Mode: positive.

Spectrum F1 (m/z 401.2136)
57.0706	9	C4H9+
58.9957	11	C2H3S+
67.0548	8	C5H7+
81.0705	12	C6H9+
95.0862	10	C7H11+
107.0500	19	C7H7O+
116.0174	10	C4H6NOS+
139.0221	9	C7H7OS+
145.0615	13	C5H9N2O3+
155.1442	8	C10H19O+
179.0496	16
222.1868	100	C14H24NO+
223.1708	11	C14H23O2+
262.1828	16	C16H24NO2+
280.1746	31	C16H26NOS+
308.1700	90	C17H26NO2S+
383.2029	10	C19H31N2O4S+
401.2139	11	precursor
ID: Ion C19H33N2O5S+, likely [M+H]+ of C19H32N2O5S; structure open. Class: Carboxylic acids and derivatives. RT = 5.7 min

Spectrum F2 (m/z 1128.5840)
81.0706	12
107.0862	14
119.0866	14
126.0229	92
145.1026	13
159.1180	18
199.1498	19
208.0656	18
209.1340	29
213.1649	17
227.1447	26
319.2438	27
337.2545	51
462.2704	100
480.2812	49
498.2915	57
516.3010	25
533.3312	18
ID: Low-mass fragments fit 159.1180 C12H15+, 145.1026 C11H13+, 119.0866 C9H11+, 107.0862 C8H11+, 81.0706 C6H9+. No confident formula. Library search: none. RT = 5.0 min

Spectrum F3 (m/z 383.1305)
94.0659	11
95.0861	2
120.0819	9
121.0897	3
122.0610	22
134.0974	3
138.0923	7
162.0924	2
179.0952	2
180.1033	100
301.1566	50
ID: Low-mass fragments fit 120.0819 C8H10N+, 94.0659 C6H8N+. Tentative formulas, best first: C17H23N2O6S+ (95% of fragment height). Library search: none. RT = 4.5 min

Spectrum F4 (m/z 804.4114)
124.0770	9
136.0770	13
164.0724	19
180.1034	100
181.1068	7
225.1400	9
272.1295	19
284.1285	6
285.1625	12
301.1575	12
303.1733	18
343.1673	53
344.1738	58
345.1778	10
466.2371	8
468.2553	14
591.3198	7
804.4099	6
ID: Low-mass fragments fit 136.0770 C8H10NO+, 124.0770 C7H10NO+. No confident formula. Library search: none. RT = 6.0 min

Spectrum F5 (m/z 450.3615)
67.0549	8	C5H7+
81.0706	14	C6H9+
93.0705	13	C7H9+
95.0861	16	C7H11+
97.1019	12	C7H13+
105.0705	11	C8H9+
107.0866	15	C8H11+
109.1021	10	C8H13+
119.0865	15	C9H11+
133.1020	12	C10H13+
145.1024	14	C11H13+
147.1185	10	C11H15+
159.1180	12	C12H15+
171.1181	7	C13H15+
213.1650	8	C16H21+
227.1807	8	C17H23+
397.3127	100	C27H41O2+
415.3235	57	C27H43O3+
ID: Ion C27H48NO4+, likely [M+NH4]+ of C27H44O4; structure open. Class: Steroids and steroid derivatives. RT = 6.5 min.
Chance of each structure for C27H44O4 [M+NH4]+: 3beta,7alpha-Dihydroxy-5-cholestenoate, CC(CCCC(C)C1CCC2C3C(O)C=C4CC(O)CCC4(C)C3CCC12C)C(=O)O 0.17 | CC(CCCC(C)C1CCC2C3=CCC4CC(O)CCC4(C)C3CC(O)C21C)C(=O)O (in silico) 0.03 | other 0.80

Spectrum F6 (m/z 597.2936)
79.0549	6	C6H7+
81.0706	11	C6H9+
91.0550	8	C7H7+
93.0706	8	C7H9+
95.0864	17	C7H11+
105.0707	10	C8H9+
107.0863	11	C8H11+
119.0866	9	C9H11+
121.1023	11	C9H13+
126.0231	40	C2H8NO3S+
149.1329	8	C11H17+
201.1658	10	C15H21+
215.1809	9	C16H23+
339.2717	8	C24H35O+
464.2864	100	C22H42NO9+
482.2969	20
500.3111	7	C26H46NO6S+
597.2875	7	precursor
ID: [M+NH4]+ of C26H45NO9S2; probably Taurochenodeoxycholic acid 3-sulfate, CC(CCC(=O)NCCS(=O)(=O)O)C1CCC2C3C(O)CC4CC(OS(=O)(=O)O)CCC4(C)C3CCC12C or a near isomer. Class: Steroids and steroid derivatives. RT = 6.0 min.
Chance of each structure for C26H45NO9S2 [M+NH4]+: Taurochenodeoxycholic acid 3-sulfate, CC(CCC(=O)NCCS(=O)(=O)O)C1CCC2C3C(O)CC4CC(OS(=O)(=O)O)CCC4(C)C3CCC12C 0.35 | Taurochenodeoxycholic acid 7-sulfate, CC(CCC(=O)NCCS(=O)(=O)O)C1CCC2C3C(OS(=O)(=O)O)CC4CC(O)CCC4(C)C3CCC12C 0.12 | taurodeoxycholic acid 3-sulfate, CC(CCC(=O)NCCS(=O)(=O)O)C1CCC2C3CCC4CC(OS(=O)(=O)O)CCC4(C)C3CC(O)C12C 0.09 | other 0.44

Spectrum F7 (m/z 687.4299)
81.0704	10	C6H9+
93.0706	8	C7H9+
95.0863	7	C7H11+
105.0708	9	C8H9+
107.0863	6	C8H11+
108.0123	8	C2H6NO2S+
126.0229	100	C2H8NO3S+
133.1023	9	C10H13+
145.1017	5	C11H13+
147.1179	8	C11H15+
159.1178	13	C12H15+
161.1339	6	C12H17+
319.2444	6
337.2557	8
355.2653	9	C24H35O2+
462.2710	28	C22H40NO9+
480.2817	69	C26H42NO5S+
498.2894	7
ID: Tentative composition C35H63N2O9S+. Another ion of the same compound would help confirm this. RT = 6.5 min

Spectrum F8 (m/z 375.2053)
85.0403	49	C3H5N2O+
86.0971	24	C5H12N+
91.0548	9	C7H7+
107.0501	8	C7H7O+
121.0657	9	C8H9O+
130.0663	17	C9H8N+
132.0819	100	C9H10N+
137.0611	21	C8H9O2+
148.0402	9	C8H6NO2+
159.0932	49	C10H11N2+
169.0774	20	C11H9N2+
170.0620	31	C11H8NO+
171.0925	14	C11H11N2+
187.0882	63	C11H11N2O+
199.0890	11	C12H11N2O+
216.1148	64	C12H14N3O+
244.1097	82	C13H14N3O2+
321.1731	7	C19H21N4O+
ID: [M+H]+ of C19H26N4O4; a weak lead is CC(C)CC(NC(=O)C(Cc1c[nH]c2ccccc12)NC(=O)CN)C(=O)O or something close to it. Class: Carboxylic acids and derivatives. RT = 4.4 min.
Chance of each structure for C19H26N4O4 [M+H]+: CC(C)CC(NC(=O)C(Cc1c[nH]c2ccccc12)NC(=O)CN)C(=O)O 0.06 | CCC(C)C(NC(=O)C(Cc1c[nH]c2ccccc12)NC(=O)CN)C(=O)O 0.06 | other 0.88

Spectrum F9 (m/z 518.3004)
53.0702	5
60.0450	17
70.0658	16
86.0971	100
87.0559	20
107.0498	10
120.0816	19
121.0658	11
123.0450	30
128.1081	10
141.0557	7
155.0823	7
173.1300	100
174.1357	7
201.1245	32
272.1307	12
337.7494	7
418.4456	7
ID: Low-mass fragments fit 120.0816 C8H10N+, 87.0559 C3H7N2O+, 86.0971 C5H12N+, 70.0658 C4H8N+, 60.0450 C2H6NO+. Possible markers: 120.0816 (phenylalanine immonium), 86.0971 (leucine or isoleucine immonium), 70.0658 (proline immonium). No confident formula. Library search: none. RT = 4.5 min

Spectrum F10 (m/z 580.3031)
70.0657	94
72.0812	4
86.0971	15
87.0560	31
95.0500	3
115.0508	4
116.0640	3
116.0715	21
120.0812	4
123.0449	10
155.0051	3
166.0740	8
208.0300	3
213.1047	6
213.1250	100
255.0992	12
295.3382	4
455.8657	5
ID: Low-mass fragments fit 116.0715 C5H10NO2+, 87.0560 C3H7N2O+, 86.0971 C5H12N+, 70.0657 C4H8N+. Possible markers: 70.0657 (proline immonium). No confident formula. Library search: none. RT = 4.2 min

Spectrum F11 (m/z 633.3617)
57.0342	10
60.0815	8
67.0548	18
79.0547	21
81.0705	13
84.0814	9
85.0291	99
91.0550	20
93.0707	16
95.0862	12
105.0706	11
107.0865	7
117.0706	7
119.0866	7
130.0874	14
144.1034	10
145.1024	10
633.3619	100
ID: Low-mass fragments fit 145.1024 C11H13+, 144.1034 C7H14NO2+, 119.0866 C9H11+, 117.0706 C9H9+, 107.0865 C8H11+, 105.0706 C8H9+, 95.0862 C7H11+, 93.0707 C7H9+, 91.0550 C7H7+, 85.0291 C4H5O2+, 84.0814 C5H10N+, 81.0705 C6H9+, 79.0547 C6H7+, 67.0548 C5H7+, 60.0815 C3H10N+, 57.0342 C3H5O+. Possible markers: 91.0550 (benzyl or tropylium), 85.0291 (the acylcarnitine marker). No confident formula. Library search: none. RT = 6.5 min

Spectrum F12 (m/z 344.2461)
55.0549	18	C4H7+
57.0705	29	C4H9+
67.0548	30	C5H7+
69.0704	23	C5H9+
71.0862	38	C5H11+
79.0548	26	C6H7+
81.0705	40	C6H9+
88.0402	23
91.0548	17	C7H7+
93.0706	23	C7H9+
95.0865	29	C7H11+
155.1442	35	C10H19O+
222.1869	71	C14H24NO+
223.1711	38	C14H23O2+
239.1480	100
240.1970	16	C14H26NO2+
280.1753	18
291.1973	20	C18H27O3+
ID: The ion is C18H34NO5+. This scan alone may not settle the call. RT = 6.0 min

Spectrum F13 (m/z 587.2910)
55.0549	4	C4H7+
67.0550	7	C5H7+
93.0708	5	C7H9+
94.0656	6	C6H8N+
95.0865	5	C7H11+
97.1023	6	C7H13+
99.0809	4
122.0612	8	C7H8NO+
180.1033	42	C10H14NO2+
225.1043	6	C14H13N2O+
297.1252	15	C17H17N2O3+
299.1411	100	C17H19N2O3+
301.1571	31	C17H21N2O3+
431.2859	5	C27H35N4O+
464.2215	21	C26H30N3O5+
465.2256	16
511.9685	4
580.4296	5
ID: Ion C33H39N4O6+, likely [M+H]+ of C33H38N4O6; structure open. Class: Tetrapyrroles and derivatives. RT = 7.5 min.
Chance of each structure for C33H38N4O6 [M+H]+: C=CC1=C(C)C(=Cc2[nH]c(Cc3[nH]c(CC4NC(=O)C(C)=C4C=C)c(C)c3CCC(=O)O)c(CCC(=O)O)c2C)NC1=O 0.46 | C=CC1=C(C)C(=Cc2[nH]c(Cc3[nH]c(CC4NC(=O)C(C)=C4C=C)c(C)c3CCOC=O)c(CCC(=O)O)c2C)NC1=O 0.04 | C=CC1=C(C)C(Cc2[nH]c(C3CC(=O)c4c3[nH]c(Cc3[nH]c(C=O)c(C)c3CCO)c4C)c(CCC(=O)O)c2C)NC1=O 0.03 | other 0.47

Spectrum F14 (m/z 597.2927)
81.0705	8	C6H9+
93.0705	7	C7H9+
95.0864	9	C7H11+
105.0707	8	C8H9+
107.0865	10	C8H11+
119.0865	8	C9H11+
121.1022	10	C9H13+
126.0230	45	C2H8NO3S+
133.1022	9	C10H13+
145.1023	7	C11H13+
147.1179	7	C11H15+
175.1496	7	C13H19+
201.1656	12	C15H21+
208.0656	8	C7H14NO4S+
215.1812	8	C16H23+
339.2717	7	C24H35O+
464.2861	100	C22H42NO9+
482.2975	15	C23H48NO5S2+
ID: [M+NH4]+ of C26H45NO9S2; probably Taurochenodeoxycholic acid 3-sulfate, CC(CCC(=O)NCCS(=O)(=O)O)C1CCC2C3C(O)CC4CC(OS(=O)(=O)O)CCC4(C)C3CCC12C or a near isomer. Class: Steroids and steroid derivatives. RT = 5.6 min.
Chance of each structure for C26H45NO9S2 [M+NH4]+: Taurochenodeoxycholic acid 3-sulfate, CC(CCC(=O)NCCS(=O)(=O)O)C1CCC2C3C(O)CC4CC(OS(=O)(=O)O)CCC4(C)C3CCC12C 0.37 | Taurochenodeoxycholic acid 7-sulfate, CC(CCC(=O)NCCS(=O)(=O)O)C1CCC2C3C(OS(=O)(=O)O)CC4CC(O)CCC4(C)C3CCC12C 0.12 | taurodeoxycholic acid 3-sulfate, CC(CCC(=O)NCCS(=O)(=O)O)C1CCC2C3CCC4CC(OS(=O)(=O)O)CCC4(C)C3CC(O)C12C 0.09 | other 0.42

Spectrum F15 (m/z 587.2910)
70.0659	7	C4H8N+
86.0972	16	C5H12N+
121.1027	3
123.0453	5	C7H7O2+
134.0570	3
136.0771	16	C8H10NO+
164.0717	20	C9H10NO2+
180.1031	5	C10H14NO2+
206.0123	4
211.1259	7	C14H15N2+
225.1401	6	C15H17N2+
283.1455	4	C17H19N2O2+
343.1256	5
343.1674	100	C19H23N2O4+
464.2209	5	C26H30N3O5+
465.2295	4
498.6548	3
587.2910	35	precursor
ID: [M+H]+ of C33H38N4O6; best candidate, uncertain: Phycourobilin, C=CC1=C(C)C(CC2=NC(=Cc3[nH]c(CC4NC(=O)C(C)=C4C=C)c(C)c3CCC(=O)O)C(CCC(=O)O)=C2C)NC1=O. RT = 4.9 min.
Chance of each structure for C33H38N4O6 [M+H]+: Phycourobilin, C=CC1=C(C)C(CC2=NC(=Cc3[nH]c(CC4NC(=O)C(C)=C4C=C)c(C)c3CCC(=O)O)C(CCC(=O)O)=C2C)NC1=O 0.60 | other 0.40

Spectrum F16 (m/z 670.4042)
81.0703	8	C6H9+
95.0865	11	C7H11+
105.0708	7	C8H9+
107.0863	9	C8H11+
108.0123	9	C2H6NO2S+
119.0867	8	C9H11+
126.0230	100	C2H8NO3S+
133.1022	10	C10H13+
147.1180	7	C11H15+
157.1021	7	C12H13+
159.1182	15	C12H15+
161.1338	9	C12H17+
199.1503	7	C15H19+
319.2447	8	C24H31+
337.2555	13	C24H33O+
355.2662	13	C24H35O2+
462.2698	34	C26H40NO4S+
480.2813	60	C26H42NO5S+
ID: Tentative composition C35H60NO9S+. RT = 6.5 min

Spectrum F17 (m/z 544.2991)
55.0549	13	C4H7+
67.0549	15	C5H7+
69.0704	14	C5H9+
81.0706	14	C6H9+
93.0707	14	C7H9+
95.0863	13	C7H11+
97.1019	15	C7H13+
119.0867	14	C9H11+
143.0873	22	C11H11+
145.1025	24	C11H13+
157.1025	13	C12H13+
159.1176	16	C12H15+
171.1179	13	C13H15+
183.1184	12	C14H15+
267.1765	16	C19H23O+
393.2810	42
411.2924	100
429.3024	76
ID: Ion C27H46NO8S+, likely [M+NH4]+ of C27H42O8S; structure open. Class: Steroids and steroid derivatives. RT = 6.1 min

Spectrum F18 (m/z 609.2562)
70.0658	4	C4H8N+
119.0863	8	C9H11+
126.0229	25	C2H8NO3S+
131.0863	4	C10H11+
157.1025	5	C12H13+
183.1187	6	C14H15+
194.1102	4
197.1339	4
199.1499	7	C15H19+
209.1339	100
227.1441	7	C16H19O+
315.2153	4
333.2242	16
351.2340	12
458.2379	5
476.2487	36	C23H40O8S+•
494.2603	34
512.2706	47	C26H42NO7S+
ID: Tentative composition C26H45N2O10S2+. Class: Steroids and steroid derivatives. RT = 4.7 min.
Chance of each structure for C26H41NO10S2 [M+NH4]+: CC(CCC(=O)NCCS(=O)(=O)O)C1CCC2C3C(=O)CC4CC(=O)CCC4(C)C3CC(OS(=O)(=O)O)C12C (in silico) 0.11 | CC(CCC(=O)NCCS(=O)(=O)O)C1CCC2C3C(OS(=O)(=O)O)CC4=CC(=O)CCC4(C)C3CC(O)C12C (in silico) 0.04 | other 0.85

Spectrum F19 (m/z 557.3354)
60.0451	12	C2H6NO+
70.0658	100	C4H8N+
72.0814	13	C4H10N+
84.0451	54	C4H6NO+
86.0971	50	C5H12N+
87.0560	8	C3H7N2O+
101.0717	87	C4H9N2O+
120.0817	13	C8H10N+
132.1032	13	C6H14NO2+
173.1298	38	C8H17N2O2+
181.0983	8	C9H13N2O2+
201.1247	16	C9H17N2O3+
229.1564	78	C11H21N2O3+
279.1713	6	C15H23N2O3+
329.1847	18	C14H25N4O5+
339.2038	7
392.8080	6
405.7831	7
ID: Ion C25H45N6O8+, likely [M+H]+ of C25H44N6O8; structure open. RT = 4.1 min

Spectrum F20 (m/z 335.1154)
65.0393	14	C5H5+
67.0548	13	C5H7+
79.0549	12	C6H7+
93.0343	28	C6H5O+
97.0657	25	C6H9O+
107.0503	16	C7H7O+
121.0293	18	C7H5O2+
123.0451	19	C7H7O2+
127.0874	11
135.0453	22	C8H7O2+
137.0246	100	C7H5O3+
137.0609	72	C8H9O2+
149.0608	12	C9H9O2+
151.0403	12	C8H7O3+
153.0560	33	C8H9O3+
164.0480	12	C9H8O3+•
181.0509	16	C9H9O4+
335.1168	11	precursor
ID: Ion C17H19O7+, likely [M+H]+ of C17H18O7; structure open. RT = 3.9 min.
Chance of each structure for C17H18O7 [M+H]+: COc1cc(CO)ccc1OC(CO)C(=O)c1ccc(O)c(O)c1 (in silico) 0.19 | other 0.81

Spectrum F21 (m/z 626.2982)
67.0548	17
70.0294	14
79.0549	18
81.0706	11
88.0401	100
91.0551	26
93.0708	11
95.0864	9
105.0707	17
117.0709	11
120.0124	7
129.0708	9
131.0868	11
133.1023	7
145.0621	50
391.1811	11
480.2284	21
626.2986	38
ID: Low-mass fragments fit 133.1023 C10H13+, 131.0868 C10H11+, 129.0708 C10H9+, 117.0709 C9H9+, 105.0707 C8H9+, 95.0864 C7H11+, 93.0708 C7H9+, 91.0551 C7H7+, 88.0401 C3H6NO2+, 81.0706 C6H9+, 79.0549 C6H7+, 70.0294 C3H4NO+, 67.0548 C5H7+. Possible markers: 91.0551 (benzyl or tropylium). No confident formula. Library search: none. RT = 5.9 min

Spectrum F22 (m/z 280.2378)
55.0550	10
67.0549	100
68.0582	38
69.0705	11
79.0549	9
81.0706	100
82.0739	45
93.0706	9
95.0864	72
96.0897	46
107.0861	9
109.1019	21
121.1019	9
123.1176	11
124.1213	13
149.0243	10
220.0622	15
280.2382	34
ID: The ion is C18H31O2+. Class: Fatty Acyls. What was isolated is the M+1 isotope of that ion. RT = 7.4 min

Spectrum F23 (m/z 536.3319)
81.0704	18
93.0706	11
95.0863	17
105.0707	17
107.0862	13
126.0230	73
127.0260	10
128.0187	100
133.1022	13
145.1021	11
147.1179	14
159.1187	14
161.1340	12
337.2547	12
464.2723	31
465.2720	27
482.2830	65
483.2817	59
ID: Low-mass fragments fit 161.1340 C12H17+, 159.1187 C12H15+, 147.1179 C11H15+, 145.1021 C11H13+, 133.1022 C10H13+, 107.0862 C8H11+, 105.0707 C8H9+, 95.0863 C7H11+, 93.0706 C7H9+, 81.0704 C6H9+. No confident formula. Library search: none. RT = 5.0 min

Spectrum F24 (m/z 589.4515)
55.0548	31	C4H7+
67.0548	26	C5H7+
69.0704	16	C5H9+
71.0862	34	C5H11+
79.0547	20	C6H7+
81.0704	21	C6H9+
93.0707	18	C7H9+
95.0862	21	C7H11+
97.1018	19	C7H13+
99.0811	12	C6H11O+
107.0863	13	C8H11+
125.0973	21	C8H13O+
131.0862	12	C10H11+
180.1030	15
299.1403	25
303.1723	13
571.4401	23	C36H59O5+
589.4514	100	precursor
ID: The ion is C36H61O6+. This scan alone may not settle the call. RT = 7.4 min

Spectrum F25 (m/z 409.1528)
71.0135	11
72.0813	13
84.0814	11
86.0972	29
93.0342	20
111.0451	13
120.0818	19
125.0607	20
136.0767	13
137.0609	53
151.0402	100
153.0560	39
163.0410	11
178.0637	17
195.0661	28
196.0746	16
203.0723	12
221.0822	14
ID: Low-mass fragments fit 120.0818 C8H10N+, 86.0972 C5H12N+, 84.0814 C5H10N+, 72.0813 C4H10N+, 71.0135 C3H3O2+. Possible markers: 120.0818 (phenylalanine immonium), 86.0972 (leucine or isoleucine immonium). Tentative formulas, best first: C21H21N4O5+ (100% of fragment height). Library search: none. RT = 3.7 min

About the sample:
Source: Mus musculus
Acquired on: Q Exactive
Study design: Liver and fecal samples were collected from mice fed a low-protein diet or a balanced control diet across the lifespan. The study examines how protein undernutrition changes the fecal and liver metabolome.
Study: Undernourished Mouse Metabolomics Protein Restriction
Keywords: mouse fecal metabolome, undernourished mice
